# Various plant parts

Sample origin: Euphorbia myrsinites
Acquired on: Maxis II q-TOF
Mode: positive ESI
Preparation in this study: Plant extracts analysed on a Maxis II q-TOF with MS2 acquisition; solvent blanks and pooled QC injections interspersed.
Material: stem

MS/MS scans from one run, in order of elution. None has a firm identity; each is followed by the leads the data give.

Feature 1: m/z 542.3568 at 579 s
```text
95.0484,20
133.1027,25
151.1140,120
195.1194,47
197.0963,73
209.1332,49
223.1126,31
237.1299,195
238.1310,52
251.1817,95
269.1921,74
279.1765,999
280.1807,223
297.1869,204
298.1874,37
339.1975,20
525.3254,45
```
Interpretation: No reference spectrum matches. Candidate ion formulas, none certain: C31H48N3O5+ 0.09.

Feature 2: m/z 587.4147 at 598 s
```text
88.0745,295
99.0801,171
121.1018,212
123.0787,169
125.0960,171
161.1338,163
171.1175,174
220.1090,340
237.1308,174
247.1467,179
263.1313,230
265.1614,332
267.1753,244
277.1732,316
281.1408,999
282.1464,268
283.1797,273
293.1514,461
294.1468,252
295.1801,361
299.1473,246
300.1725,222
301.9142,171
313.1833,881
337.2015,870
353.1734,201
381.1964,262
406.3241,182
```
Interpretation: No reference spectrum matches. Formula: undetermined. Small ions: 121.1018 C9H13+, 88.0745 C4H10NO+.

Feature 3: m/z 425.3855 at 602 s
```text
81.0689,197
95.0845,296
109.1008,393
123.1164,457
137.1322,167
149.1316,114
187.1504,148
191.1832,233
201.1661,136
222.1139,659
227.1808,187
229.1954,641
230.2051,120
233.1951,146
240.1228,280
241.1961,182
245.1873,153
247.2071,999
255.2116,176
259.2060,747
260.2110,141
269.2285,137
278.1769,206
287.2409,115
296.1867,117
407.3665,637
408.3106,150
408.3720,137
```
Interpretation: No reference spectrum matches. Formula: undetermined.

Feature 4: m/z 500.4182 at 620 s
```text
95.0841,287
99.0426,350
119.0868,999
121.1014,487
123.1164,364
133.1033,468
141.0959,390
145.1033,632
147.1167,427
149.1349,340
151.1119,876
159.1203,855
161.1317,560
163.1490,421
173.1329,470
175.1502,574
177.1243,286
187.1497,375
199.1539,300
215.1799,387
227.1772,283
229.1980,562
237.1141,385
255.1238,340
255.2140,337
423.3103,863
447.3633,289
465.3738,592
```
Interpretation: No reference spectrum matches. Formula: undetermined. Small ions: 163.1490 C12H19+, 121.1014 C9H13+.

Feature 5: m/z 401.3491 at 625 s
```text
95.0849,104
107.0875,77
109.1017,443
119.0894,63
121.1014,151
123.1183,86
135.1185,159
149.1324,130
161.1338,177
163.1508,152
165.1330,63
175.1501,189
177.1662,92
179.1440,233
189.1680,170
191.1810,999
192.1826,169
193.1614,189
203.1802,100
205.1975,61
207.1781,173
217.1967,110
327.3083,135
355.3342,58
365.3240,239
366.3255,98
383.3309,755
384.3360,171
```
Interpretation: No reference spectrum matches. Formula: undetermined. Small ions: 135.1185 C10H15+, 123.1183 C9H15+, 109.1017 C8H13+.

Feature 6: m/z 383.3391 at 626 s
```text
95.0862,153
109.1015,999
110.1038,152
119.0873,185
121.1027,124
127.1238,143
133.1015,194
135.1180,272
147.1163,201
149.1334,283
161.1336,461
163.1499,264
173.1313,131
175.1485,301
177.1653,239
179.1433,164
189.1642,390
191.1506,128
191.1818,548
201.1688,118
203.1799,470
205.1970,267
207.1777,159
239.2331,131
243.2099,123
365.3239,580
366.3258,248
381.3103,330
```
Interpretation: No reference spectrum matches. Formula: undetermined. Small ions: 149.1334 C11H17+, 135.1180 C10H15+, 127.1238 C7H15N2+, 121.1027 C9H13+, 109.1015 C8H13+, 95.0862 C7H11+.

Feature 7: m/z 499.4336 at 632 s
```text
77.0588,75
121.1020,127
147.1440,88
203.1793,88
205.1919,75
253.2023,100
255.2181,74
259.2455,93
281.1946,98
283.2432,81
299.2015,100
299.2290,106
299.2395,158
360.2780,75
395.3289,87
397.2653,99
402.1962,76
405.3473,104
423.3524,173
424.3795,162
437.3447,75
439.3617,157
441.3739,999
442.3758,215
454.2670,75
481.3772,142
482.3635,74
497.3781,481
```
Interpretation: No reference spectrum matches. Formula: undetermined. Small ions: 121.1020 C9H13+, 77.0588 C3H9O2+.

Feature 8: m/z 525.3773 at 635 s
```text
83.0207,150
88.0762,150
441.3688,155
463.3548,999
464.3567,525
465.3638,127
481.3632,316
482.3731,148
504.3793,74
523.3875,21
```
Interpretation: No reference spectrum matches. Formula: undetermined. Neutral losses: HNCO to 482.3731. Small ions: 88.0762 C4H10NO+.

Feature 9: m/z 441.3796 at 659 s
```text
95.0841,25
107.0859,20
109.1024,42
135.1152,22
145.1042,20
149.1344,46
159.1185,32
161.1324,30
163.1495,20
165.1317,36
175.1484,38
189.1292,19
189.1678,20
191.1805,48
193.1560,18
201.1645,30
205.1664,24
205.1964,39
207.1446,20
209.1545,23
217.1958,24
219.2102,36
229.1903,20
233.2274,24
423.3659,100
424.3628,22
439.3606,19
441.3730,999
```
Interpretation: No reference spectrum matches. Formula: undetermined. Neutral losses: H2O to 423.3659. Small ions: 163.1495 C12H19+, 109.1024 C8H13+, 107.0859 C8H11+.

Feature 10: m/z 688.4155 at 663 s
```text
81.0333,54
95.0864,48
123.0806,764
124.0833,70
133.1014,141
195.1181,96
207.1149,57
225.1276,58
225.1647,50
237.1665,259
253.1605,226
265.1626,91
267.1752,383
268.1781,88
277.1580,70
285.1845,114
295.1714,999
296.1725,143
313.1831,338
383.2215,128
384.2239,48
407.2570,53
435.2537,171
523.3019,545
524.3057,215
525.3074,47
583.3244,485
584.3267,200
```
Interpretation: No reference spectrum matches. Candidate ion formulas, none certain: C37H58N3O9+ 0.23.

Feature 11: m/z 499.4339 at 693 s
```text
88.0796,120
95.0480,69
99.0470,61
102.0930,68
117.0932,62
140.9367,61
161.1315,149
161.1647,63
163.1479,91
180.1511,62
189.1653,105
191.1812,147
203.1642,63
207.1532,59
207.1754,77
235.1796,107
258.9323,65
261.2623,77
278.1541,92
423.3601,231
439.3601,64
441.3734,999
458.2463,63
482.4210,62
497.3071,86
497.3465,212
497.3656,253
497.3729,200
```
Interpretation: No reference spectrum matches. Formula: undetermined. Small ions: 161.1647 C8H21N2O+, 102.0930 C5H12NO+.

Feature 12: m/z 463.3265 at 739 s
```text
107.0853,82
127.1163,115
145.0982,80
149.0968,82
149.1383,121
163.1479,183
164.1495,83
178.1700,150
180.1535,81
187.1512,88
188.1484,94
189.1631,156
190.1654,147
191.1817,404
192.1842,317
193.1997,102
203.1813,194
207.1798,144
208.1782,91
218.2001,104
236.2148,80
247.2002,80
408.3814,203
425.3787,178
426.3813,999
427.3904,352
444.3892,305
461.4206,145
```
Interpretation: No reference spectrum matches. Formula: undetermined. Small ions: 149.1383 C5H17N4O+.

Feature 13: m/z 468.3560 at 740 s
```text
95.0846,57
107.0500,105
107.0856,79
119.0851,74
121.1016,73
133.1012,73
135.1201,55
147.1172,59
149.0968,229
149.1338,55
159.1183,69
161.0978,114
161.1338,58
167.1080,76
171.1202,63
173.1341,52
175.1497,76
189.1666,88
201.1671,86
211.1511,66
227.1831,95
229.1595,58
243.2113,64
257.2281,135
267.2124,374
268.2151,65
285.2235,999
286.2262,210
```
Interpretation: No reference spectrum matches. Formula: undetermined. Small ions: 149.1338 C11H17+, 121.1016 C9H13+.

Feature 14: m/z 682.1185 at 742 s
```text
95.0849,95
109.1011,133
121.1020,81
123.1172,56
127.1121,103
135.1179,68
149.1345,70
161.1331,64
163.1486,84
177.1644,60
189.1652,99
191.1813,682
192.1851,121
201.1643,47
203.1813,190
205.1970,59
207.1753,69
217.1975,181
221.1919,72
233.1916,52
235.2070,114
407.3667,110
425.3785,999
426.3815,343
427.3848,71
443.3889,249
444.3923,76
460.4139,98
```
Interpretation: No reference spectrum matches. Formula: undetermined. Small ions: 163.1486 C12H19+, 135.1179 C10H15+, 123.1172 C9H15+, 121.1020 C9H13+.

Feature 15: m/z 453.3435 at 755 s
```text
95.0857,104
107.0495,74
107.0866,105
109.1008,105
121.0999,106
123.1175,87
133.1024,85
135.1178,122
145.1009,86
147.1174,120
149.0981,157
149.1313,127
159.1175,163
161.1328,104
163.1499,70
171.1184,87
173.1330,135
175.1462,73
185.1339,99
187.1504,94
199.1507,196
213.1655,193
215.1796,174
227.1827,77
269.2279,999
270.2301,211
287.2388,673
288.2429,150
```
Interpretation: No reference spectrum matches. Formula: undetermined. Small ions: 135.1178 C10H15+, 123.1175 C9H15+, 107.0866 C8H11+.

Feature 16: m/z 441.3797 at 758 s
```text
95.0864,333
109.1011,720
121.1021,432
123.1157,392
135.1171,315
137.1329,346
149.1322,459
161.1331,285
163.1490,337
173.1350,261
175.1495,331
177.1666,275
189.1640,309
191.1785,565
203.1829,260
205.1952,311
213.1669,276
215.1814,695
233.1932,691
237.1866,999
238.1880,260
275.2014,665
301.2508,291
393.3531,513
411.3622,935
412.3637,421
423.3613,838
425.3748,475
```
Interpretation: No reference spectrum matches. Formula: undetermined. Small ions: 163.1490 C12H19+, 137.1329 C10H17+, 135.1171 C10H15+, 121.1021 C9H13+, 95.0864 C7H11+.

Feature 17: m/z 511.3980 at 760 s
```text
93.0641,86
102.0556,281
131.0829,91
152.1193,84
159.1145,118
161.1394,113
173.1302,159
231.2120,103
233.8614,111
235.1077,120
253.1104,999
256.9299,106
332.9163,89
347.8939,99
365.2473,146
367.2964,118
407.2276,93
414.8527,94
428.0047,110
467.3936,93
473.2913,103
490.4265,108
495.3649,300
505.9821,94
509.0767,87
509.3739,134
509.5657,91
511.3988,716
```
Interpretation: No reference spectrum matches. Formula: undetermined. Small ions: 161.1394 C6H17N4O+, 102.0556 C4H8NO2+.

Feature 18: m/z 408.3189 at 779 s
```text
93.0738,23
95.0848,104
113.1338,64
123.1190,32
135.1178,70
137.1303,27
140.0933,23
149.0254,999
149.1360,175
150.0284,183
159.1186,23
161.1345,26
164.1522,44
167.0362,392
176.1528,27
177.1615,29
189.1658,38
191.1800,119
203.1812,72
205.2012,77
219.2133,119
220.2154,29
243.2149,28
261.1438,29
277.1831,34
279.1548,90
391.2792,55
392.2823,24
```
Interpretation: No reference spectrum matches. Formula: undetermined. Small ions: 135.1178 C10H15+, 113.1338 C8H17+.

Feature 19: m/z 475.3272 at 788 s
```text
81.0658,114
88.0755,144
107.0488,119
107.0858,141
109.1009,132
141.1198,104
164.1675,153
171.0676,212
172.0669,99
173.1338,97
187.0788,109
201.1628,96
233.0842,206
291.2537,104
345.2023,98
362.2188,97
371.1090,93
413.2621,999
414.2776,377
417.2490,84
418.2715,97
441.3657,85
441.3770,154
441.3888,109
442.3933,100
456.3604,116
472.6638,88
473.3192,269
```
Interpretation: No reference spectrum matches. Formula: undetermined. Small ions: 107.0858 C8H11+, 88.0755 C4H10NO+.
